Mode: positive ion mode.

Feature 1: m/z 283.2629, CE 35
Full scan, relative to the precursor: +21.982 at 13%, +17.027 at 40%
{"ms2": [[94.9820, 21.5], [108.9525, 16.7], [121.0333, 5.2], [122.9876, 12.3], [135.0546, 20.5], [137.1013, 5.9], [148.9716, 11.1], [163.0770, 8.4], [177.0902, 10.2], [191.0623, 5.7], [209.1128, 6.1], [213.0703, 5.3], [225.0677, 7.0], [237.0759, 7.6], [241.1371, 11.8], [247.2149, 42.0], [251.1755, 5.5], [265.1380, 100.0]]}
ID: Ion formula probably C18H35O2+. Some main peaks are unassigned, so the spectrum may be mixed. Elutes at 47.5 min.

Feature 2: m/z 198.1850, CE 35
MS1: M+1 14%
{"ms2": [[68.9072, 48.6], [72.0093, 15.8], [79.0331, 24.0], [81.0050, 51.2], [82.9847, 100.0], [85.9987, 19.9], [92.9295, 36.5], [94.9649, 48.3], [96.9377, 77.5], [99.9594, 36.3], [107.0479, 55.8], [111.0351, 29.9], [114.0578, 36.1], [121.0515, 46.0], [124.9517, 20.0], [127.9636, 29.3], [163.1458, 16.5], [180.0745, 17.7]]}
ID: Ion formula probably C12H24NO+. A better scan would help confirm this. Some main peaks are unassigned, so the spectrum may be mixed. Elutes at 47.0 min.

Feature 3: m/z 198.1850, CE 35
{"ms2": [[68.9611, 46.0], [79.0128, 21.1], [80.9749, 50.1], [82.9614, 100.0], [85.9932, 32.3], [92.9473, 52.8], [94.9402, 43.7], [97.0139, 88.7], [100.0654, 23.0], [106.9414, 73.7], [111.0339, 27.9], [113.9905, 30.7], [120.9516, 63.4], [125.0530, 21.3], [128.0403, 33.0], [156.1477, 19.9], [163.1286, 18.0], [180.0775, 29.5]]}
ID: Ion formula probably C12H24NO+. Some main peaks are unassigned, so the spectrum may be mixed. Elutes at 47.5 min.

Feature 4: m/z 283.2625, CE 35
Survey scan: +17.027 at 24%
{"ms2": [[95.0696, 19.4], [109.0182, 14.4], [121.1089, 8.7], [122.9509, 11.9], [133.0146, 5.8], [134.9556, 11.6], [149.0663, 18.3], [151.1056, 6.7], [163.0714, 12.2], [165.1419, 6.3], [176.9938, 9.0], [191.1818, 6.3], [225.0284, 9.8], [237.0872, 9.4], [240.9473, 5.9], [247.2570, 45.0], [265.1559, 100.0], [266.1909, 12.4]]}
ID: Ion formula probably C18H35O2+. A better scan would help confirm this. Some main peaks are unassigned, so the spectrum may be mixed. Elutes at 47.7 min.

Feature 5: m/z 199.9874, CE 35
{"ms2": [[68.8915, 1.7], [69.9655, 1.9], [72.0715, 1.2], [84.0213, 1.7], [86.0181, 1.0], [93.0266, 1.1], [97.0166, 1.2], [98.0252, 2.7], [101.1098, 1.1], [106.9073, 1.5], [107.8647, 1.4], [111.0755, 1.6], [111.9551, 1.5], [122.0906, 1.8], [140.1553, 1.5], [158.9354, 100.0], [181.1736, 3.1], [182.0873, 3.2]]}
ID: Likely inorganic or metal-containing ion. A better scan would help confirm this. Estimated probability 0.78. Elutes at 47.5 min.

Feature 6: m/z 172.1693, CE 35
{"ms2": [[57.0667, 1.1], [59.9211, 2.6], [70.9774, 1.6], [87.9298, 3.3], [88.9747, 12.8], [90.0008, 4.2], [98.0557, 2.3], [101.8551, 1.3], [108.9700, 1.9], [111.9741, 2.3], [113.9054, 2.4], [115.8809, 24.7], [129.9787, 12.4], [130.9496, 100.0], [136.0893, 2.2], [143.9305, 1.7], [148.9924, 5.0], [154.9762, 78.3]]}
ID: Ion formula probably C10H22NO+. Some main peaks are unassigned, so the spectrum may be mixed. Elutes at 47.8 min.

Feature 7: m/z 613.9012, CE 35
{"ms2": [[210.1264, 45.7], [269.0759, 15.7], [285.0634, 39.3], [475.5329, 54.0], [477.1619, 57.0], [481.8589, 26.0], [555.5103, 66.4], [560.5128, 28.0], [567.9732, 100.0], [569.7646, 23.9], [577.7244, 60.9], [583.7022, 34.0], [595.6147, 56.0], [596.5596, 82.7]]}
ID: Likely inorganic or metal-containing ion. Estimated probability 0.65. The spectrum may be mixed. Elutes at 48.0 min.

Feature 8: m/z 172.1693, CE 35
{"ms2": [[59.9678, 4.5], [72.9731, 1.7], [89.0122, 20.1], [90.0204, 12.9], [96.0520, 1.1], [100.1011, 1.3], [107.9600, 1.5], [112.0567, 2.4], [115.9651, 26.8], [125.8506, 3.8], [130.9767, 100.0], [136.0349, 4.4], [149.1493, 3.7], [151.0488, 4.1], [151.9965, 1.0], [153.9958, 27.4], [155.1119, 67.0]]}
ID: Ion formula probably C10H22NO+. Some main peaks are unassigned, so the spectrum may be mixed. The spectrum may be mixed. Elutes at 47.7 min.

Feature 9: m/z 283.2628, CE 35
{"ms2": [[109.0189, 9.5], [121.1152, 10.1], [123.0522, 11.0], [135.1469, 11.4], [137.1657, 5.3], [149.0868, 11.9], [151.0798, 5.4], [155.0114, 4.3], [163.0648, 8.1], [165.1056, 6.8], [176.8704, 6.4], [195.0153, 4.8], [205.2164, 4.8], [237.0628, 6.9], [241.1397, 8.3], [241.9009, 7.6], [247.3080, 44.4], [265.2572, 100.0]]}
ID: Ion formula probably C18H35O2+. Some main peaks are unassigned, so the spectrum may be mixed. Elutes at 47.1 min.

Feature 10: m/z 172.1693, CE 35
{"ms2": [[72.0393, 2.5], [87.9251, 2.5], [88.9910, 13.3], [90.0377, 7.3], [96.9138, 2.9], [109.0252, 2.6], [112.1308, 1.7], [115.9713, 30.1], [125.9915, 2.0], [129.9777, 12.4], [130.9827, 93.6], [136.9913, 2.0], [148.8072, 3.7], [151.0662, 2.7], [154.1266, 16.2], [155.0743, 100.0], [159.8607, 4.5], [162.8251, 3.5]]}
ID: Ion formula probably C10H22NO+. Some main peaks are unassigned, so the spectrum may be mixed. The spectrum may be mixed. Elutes at 47.3 min.

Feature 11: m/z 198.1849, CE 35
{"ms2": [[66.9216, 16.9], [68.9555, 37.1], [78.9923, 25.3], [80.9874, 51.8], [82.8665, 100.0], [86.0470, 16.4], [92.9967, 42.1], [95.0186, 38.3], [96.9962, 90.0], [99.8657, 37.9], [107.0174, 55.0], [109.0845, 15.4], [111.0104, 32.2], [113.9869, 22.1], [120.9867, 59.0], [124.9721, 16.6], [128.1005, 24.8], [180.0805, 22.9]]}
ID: Ion formula probably C12H24NO+. A better scan would help confirm this. Some main peaks are unassigned, so the spectrum may be mixed. The spectrum may be mixed. Elutes at 47.9 min.

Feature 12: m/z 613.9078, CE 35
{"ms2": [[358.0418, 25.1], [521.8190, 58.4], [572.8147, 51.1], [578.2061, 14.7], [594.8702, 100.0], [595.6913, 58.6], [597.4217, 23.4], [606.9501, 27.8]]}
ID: Likely inorganic or metal-containing ion. Estimated probability 0.65. The spectrum may be mixed. Elutes at 47.8 min.

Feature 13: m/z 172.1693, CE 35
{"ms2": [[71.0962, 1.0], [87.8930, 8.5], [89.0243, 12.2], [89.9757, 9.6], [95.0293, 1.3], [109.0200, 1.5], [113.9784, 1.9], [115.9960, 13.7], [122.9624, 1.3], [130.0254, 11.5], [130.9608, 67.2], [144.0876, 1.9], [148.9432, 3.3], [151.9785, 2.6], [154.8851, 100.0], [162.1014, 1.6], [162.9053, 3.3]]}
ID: Ion formula probably C10H22NO+. Some main peaks are unassigned, so the spectrum may be mixed. Elutes at 47.4 min.

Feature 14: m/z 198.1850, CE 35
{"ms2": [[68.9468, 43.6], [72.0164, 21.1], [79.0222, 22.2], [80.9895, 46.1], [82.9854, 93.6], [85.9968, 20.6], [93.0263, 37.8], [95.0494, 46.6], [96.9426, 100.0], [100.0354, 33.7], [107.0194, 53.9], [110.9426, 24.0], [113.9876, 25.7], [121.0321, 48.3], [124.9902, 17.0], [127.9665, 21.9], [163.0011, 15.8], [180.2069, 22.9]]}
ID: Ion formula probably C12H24NO+. Some main peaks are unassigned, so the spectrum may be mixed. Elutes at 47.8 min.

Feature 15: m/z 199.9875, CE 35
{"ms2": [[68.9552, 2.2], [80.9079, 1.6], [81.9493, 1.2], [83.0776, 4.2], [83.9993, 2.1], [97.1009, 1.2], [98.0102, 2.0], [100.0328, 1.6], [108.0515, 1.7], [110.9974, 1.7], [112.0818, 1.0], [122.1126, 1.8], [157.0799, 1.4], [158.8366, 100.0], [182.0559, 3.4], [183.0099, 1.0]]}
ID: Likely inorganic or metal-containing ion. Estimated probability 0.80. Elutes at 47.5 min.

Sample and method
MS platform: LTQ-FT (Thermo Fisher Scientific)
This injection: blank or medium control
Title: LC-MS analysis of parsley
